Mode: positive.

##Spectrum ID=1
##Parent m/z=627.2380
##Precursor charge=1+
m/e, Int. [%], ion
277.068, 21, C12H14NaO6+
278.072, 1, 
373.161, 6, C19H26NaO6+
375.140, 24, C18H24NaO7+
376.145, 3, 
511.156, 1, C25H28NaO10+
541.167, 4, 
627.239, 100, C31H40NaO12+ precursor
Result: Ion C31H40NaO12+, likely [M+Na]+ of C31H40O12; structure open. RT 15.9 min.

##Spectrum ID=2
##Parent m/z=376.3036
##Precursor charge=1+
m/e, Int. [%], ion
56.992, 24, 
95.086, 56, C7H11+
97.065, 25, C6H9O+
135.117, 100, C10H15+
139.112, 26, C9H15O+
151.097, 68, C6H15O4+
191.179, 27, C14H23+
252.152, 25, 
275.969, 23, 
358.208, 25, 
Result: Tentative composition C20H42NO5+. RT 15.9 min.
Ranked candidates for C20H38O5 [M+NH4]+: 3-(10-hydroxydecanoyloxy)decanoic acid, CCCCCCCC(CC(=O)O)OC(=O)CCCCCCCCCO (0.46); other (0.54)

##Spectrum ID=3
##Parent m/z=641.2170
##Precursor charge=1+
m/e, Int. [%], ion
149.023, 5, C8H5O3+
185.081, 5, C9H13O4+
193.050, 7, 
277.068, 27, C12H14NaO6+
375.141, 48, C18H24NaO7+
387.140, 18, C19H24NaO7+
525.131, 7, 
541.168, 9, C28H29O11+
569.198, 46, 
641.216, 100, C31H38NaO13+ precursor
Result: Ion C31H38NaO13+, likely [M+Na]+ of C31H38O13; structure open. RT 16.0 min.

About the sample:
Source given for the study: environmental samples
MS platform: LTQ Orbitrap Elite
Preparation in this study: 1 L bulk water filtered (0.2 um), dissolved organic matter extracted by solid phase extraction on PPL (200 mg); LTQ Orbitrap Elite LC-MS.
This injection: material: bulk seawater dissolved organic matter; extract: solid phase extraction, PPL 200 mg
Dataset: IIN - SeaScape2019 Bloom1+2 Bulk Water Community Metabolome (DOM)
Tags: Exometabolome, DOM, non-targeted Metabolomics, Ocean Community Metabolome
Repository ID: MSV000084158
